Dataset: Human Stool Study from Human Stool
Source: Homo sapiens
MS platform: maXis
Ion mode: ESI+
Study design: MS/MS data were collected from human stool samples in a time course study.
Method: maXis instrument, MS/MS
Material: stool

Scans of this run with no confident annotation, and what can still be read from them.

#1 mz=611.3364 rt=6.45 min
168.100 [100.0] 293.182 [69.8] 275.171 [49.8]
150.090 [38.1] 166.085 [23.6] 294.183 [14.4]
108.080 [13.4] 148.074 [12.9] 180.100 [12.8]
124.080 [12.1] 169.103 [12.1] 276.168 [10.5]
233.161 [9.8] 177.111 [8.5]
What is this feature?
Ion C33H47N4O7+, likely [M+H]+ of C33H46N4O7; structure open. Likely class: Tetrapyrroles and derivatives. Confidence 0.79.
Peaks:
- m/z 108.080 C7H10N+
- m/z 150.090 C9H12NO+
- m/z 166.085 C9H12NO2+
- m/z 168.100 C4H14N3O4+
- m/z 233.161 C9H21N4O3+
- m/z 275.171 C11H23N4O4+
- m/z 293.182 C11H25N4O5+

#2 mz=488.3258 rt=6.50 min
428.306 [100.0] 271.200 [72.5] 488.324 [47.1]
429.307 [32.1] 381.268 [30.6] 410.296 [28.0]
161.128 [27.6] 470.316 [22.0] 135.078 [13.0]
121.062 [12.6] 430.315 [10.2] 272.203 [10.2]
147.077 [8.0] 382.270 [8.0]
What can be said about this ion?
Neutral losses: H2O to 470.316, C2H4O2 to 428.306.

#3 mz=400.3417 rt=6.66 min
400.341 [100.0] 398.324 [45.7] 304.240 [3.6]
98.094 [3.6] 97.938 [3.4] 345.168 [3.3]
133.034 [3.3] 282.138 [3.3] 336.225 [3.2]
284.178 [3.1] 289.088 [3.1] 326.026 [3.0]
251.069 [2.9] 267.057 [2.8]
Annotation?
Tentative composition C23H46NO4+.
